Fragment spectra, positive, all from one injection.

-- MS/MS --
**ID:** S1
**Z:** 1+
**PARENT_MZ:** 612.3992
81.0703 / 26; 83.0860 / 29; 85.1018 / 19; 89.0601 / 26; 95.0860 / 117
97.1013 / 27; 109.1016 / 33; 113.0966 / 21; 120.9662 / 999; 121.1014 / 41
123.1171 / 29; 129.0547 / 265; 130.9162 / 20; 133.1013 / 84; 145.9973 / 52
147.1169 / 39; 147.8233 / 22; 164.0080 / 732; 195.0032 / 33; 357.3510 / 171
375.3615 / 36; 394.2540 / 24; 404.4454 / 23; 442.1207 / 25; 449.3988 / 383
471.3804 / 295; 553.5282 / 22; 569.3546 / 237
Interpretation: Losses from the precursor: C2H8NO4P to 471.3804. Ion formula C31H60NNaO7P+; adduct and structure open. Class: Glycerophospholipids. Retention time: 7.7 min.

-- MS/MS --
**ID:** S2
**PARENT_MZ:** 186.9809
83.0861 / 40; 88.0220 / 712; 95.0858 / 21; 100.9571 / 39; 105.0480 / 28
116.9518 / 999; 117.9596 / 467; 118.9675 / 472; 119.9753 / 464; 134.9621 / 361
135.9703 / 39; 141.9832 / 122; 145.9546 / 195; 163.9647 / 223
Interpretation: Reads as inorganic or metal-containing ion. Retention time: 8.2 min.

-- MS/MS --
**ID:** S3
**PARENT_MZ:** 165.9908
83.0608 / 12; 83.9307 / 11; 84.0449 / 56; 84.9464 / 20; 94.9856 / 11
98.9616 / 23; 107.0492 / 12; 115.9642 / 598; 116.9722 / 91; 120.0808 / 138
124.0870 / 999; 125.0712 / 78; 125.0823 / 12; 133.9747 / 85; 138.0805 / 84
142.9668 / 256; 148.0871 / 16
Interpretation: No confident match or formula. Retention time: 7.8 min.

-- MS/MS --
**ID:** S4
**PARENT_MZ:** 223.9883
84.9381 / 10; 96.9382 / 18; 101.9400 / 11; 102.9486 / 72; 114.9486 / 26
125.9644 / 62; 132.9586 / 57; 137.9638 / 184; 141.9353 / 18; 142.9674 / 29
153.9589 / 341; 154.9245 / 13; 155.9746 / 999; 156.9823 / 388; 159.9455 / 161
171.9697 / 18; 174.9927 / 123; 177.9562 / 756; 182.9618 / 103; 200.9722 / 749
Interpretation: Reads as inorganic or metal-containing ion. Retention time: 8.2 min.

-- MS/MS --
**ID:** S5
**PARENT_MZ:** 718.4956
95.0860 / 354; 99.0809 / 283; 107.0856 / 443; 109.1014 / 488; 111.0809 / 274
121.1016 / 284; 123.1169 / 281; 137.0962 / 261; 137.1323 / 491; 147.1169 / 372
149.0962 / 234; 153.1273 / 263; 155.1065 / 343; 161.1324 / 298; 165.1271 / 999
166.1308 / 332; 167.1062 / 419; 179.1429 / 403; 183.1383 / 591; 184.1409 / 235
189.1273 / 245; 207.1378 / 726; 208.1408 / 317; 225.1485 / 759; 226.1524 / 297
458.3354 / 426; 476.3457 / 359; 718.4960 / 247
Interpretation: C42H69O9+; most likely C42H70O10 as [M+H-H2O]+. No structure assigned. Class: Prenol lipids. What was isolated is the M+1 isotope of that ion. Retention time: 7.7 min.

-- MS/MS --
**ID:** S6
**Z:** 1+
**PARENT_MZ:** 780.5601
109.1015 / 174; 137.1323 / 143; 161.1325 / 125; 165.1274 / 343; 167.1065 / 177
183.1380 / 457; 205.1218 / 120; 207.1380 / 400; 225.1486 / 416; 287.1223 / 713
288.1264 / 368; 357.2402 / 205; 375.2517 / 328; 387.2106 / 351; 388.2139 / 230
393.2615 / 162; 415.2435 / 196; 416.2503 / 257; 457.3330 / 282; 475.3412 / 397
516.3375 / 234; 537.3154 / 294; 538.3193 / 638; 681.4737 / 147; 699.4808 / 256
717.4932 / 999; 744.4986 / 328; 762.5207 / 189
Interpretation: Tentative composition C44H78NO10+. Class: Prenol lipids. Retention time: 8.0 min.

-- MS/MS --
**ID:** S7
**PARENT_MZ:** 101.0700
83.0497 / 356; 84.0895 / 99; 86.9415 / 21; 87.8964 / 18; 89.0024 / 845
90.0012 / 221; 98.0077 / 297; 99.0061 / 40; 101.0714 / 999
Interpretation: Tentative composition C4H9N2O+. Much of the strong signal is not assigned to this ion. Retention time: 7.9 min.

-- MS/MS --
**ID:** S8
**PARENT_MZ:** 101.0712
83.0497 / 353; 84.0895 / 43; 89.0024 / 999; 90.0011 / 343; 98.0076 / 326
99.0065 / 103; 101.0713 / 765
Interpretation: Tentative composition C4H9N2O+. The call may need more than this one scan. Much of the strong signal is not assigned to this ion. Retention time: 7.7 min.

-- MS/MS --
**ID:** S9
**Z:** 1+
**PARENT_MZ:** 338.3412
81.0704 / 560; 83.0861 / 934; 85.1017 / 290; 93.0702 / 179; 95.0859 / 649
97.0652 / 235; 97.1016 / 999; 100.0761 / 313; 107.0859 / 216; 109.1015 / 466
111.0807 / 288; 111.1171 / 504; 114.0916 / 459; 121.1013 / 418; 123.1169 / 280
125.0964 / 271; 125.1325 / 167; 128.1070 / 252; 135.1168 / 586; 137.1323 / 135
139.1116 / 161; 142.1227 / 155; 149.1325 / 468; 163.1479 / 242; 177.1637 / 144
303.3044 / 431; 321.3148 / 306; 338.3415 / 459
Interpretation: Losses from the precursor: NH3 to 321.3148, H2O + NH3 to 303.3044. C22H44NO+; most likely C22H43NO as [M+H]+. No structure assigned. Class: Fatty Acyls. Retention time: 8.1 min.

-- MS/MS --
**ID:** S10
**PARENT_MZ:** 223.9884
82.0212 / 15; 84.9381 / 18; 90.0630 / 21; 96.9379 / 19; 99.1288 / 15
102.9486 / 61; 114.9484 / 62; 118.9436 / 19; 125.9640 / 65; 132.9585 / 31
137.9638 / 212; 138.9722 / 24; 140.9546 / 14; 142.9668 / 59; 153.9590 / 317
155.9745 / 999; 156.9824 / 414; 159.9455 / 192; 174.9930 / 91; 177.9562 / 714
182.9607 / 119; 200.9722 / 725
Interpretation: Reads as inorganic or metal-containing ion. Retention time: 7.7 min.

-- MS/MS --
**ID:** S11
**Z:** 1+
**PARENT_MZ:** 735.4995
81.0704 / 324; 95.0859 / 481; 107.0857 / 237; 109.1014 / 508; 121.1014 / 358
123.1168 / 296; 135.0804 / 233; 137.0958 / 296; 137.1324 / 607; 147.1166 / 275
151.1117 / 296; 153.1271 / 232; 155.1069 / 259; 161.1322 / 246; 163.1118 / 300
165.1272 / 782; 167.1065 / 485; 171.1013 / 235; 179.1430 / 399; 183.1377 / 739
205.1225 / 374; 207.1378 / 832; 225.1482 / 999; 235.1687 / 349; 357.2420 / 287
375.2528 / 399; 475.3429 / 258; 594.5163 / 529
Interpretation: [M+H]+ of C42H70O10; a weak lead is 17-Epi-deoxy(O-8)-salinomycin, CCC(C(=O)O)C1CCC(C)C(C(C)C(O)C(C)C(=O)C(CC)C2OC3(C=CCC4(CCC(C)(C5CCC(O)(CC)C(C)O5)O4)O3)C(C)CC2C)O1 or something close to it. Class: Prenol lipids. Retention time: 8.0 min.
Structure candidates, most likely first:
  17-Epi-deoxy(O-8)-salinomycin, CCC(C(=O)O)C1CCC(C)C(C(C)C(O)C(C)C(=O)C(CC)C2OC3(C=CCC4(CCC(C)(C5CCC(O)(CC)C(C)O5)O4)O3)C(C)CC2C)O1 as [M+H]+, p=0.33
  CCC1CCC(C2(C)CCC3(O2)OC2(CCC3=O)OC(C(CC)C(=O)C(C)C(O)C(C)C3OC(C(CC)C(=O)O)CCC3C)C(C)CC2C)OC1C as [M+H]+, p=0.07
  CCC(C(=O)O)C1CCC(C)C(C(C)C(O)C(C)C(=O)C(CC)C2OC3(CCC(O)C4(CCC(C)(C5CCC(O)(CC)C(C)O5)O4)O3)C(C)CC2C)O1 as [M+H-H2O]+, p=0.05
  CCC(CC(C)C(O)C(C)C1OC(C(CC)C(=O)O)CCC1C)C1OC2(C=CC(=O)C3(CCC(C)(C4CCC(O)(CC)C(C)O4)O3)O2)C(C)CC1C as [M+H]+, p=0.05
  CCC(C=O)C1CCC(C)C(C(C)C(O)C(C)C(=O)C(CC)C2OC3(C=CC(O)C4(CCC(C)(C5CCC(O)(CC)C(C)O5)O4)O3)C(C)CC2C)O1 as [M+H]+, p=0.03
  none of these, p=0.47

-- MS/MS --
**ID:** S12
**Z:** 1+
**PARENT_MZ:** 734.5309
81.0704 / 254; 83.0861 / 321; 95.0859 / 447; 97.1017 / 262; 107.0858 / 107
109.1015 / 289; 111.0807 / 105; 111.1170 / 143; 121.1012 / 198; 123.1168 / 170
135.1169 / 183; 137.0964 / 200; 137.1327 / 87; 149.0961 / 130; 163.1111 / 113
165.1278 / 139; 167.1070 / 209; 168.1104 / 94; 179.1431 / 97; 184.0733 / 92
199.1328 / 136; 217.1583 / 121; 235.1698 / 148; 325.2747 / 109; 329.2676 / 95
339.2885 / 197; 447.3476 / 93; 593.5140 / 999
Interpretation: Losses from the precursor: C2H8NO4P to 593.5140. Tentative composition C39H77NO9P+. Retention time: 8.2 min.

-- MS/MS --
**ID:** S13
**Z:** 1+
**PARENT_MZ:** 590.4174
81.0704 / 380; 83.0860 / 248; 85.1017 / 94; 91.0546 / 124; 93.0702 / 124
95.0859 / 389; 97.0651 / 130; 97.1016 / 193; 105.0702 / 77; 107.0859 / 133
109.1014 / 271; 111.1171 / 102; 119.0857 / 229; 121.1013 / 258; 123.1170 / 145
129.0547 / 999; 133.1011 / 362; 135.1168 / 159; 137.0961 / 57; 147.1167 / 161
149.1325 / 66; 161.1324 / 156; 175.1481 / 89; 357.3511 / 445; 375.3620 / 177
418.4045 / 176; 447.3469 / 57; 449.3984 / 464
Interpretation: Losses from the precursor: C2H8NO4P to 449.3984. C31H61NO7P+; most likely C31H60NO7P as [M+H]+. No structure assigned. Class: Glycerophospholipids. Retention time: 7.7 min.

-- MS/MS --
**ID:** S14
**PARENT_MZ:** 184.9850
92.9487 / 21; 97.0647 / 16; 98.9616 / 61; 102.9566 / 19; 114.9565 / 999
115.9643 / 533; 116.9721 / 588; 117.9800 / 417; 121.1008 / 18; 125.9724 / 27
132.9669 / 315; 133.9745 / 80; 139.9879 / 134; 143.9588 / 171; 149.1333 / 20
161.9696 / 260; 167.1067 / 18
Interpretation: Reads as inorganic or metal-containing ion. Retention time: 7.5 min.

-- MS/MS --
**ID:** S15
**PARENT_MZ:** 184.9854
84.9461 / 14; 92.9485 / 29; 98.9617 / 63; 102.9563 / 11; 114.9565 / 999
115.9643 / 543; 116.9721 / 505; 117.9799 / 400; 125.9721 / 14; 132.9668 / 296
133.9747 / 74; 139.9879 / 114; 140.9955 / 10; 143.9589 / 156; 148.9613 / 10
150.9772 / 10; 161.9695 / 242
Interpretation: Reads as inorganic or metal-containing ion. Retention time: 8.1 min.

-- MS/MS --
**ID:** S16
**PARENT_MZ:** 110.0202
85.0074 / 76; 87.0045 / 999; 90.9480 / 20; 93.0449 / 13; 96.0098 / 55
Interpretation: Reads as magnesium adduct ion (MgC2H4N3O+). This scan alone may not settle the call. Retention time: 8.1 min.

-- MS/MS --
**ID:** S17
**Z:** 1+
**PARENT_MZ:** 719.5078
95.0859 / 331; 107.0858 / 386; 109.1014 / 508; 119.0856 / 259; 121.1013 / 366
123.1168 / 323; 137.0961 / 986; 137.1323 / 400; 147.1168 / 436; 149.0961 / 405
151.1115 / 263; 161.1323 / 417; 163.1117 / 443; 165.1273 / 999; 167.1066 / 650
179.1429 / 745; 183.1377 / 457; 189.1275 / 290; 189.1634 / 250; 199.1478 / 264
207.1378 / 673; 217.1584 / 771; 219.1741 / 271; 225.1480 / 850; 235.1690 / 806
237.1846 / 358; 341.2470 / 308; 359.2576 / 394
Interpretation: Ion formula C42H71O9+; adduct and structure open. Class: Prenol lipids. Retention time: 8.1 min.
Structure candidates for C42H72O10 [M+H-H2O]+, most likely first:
  CCC(C(=O)O)C1CCC(C)C(C(C)C(O)C(C)C(=O)C(CC)C2OC3(CCCC4(CCC(C)(C5CCC(O)(CC)C(C)O5)O4)O3)C(C)CC2C)O1, p=0.30
  CCC(C=O)C1CCC(C)C(C(C)C(O)C(C)C(=O)C(CC)C2OC3(CCC(O)C4(CCC(C)(C5CCC(O)(CC)C(C)O5)O4)O3)C(C)CC2C)O1, p=0.09
  none of these, p=0.61

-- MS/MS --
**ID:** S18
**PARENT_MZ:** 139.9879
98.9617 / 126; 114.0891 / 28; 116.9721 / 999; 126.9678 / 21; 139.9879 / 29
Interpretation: Reads as inorganic or metal-containing ion. Retention time: 7.6 min.

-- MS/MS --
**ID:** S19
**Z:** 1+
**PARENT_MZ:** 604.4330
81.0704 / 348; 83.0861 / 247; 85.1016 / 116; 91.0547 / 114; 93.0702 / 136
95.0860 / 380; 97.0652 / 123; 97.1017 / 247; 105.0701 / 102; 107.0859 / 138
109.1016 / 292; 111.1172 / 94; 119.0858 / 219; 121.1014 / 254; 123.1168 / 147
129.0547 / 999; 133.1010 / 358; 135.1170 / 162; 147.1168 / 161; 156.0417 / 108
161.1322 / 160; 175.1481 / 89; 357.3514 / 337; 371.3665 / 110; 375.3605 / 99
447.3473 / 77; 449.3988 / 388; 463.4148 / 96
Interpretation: C32H63NO7P+; most likely C32H62NO7P as [M+H]+. No structure assigned. Class: Glycerophospholipids. Retention time: 7.8 min.

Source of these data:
Organism or sample type: Streptomyces albus
Mass spectrometer: Q Exactive
Preparation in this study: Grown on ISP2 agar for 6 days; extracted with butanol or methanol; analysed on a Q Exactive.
This injection: strain: ATCC 21838; time: 6 days; medium: ISP2 agar
Title: Streptomyces albus ATCC 21838
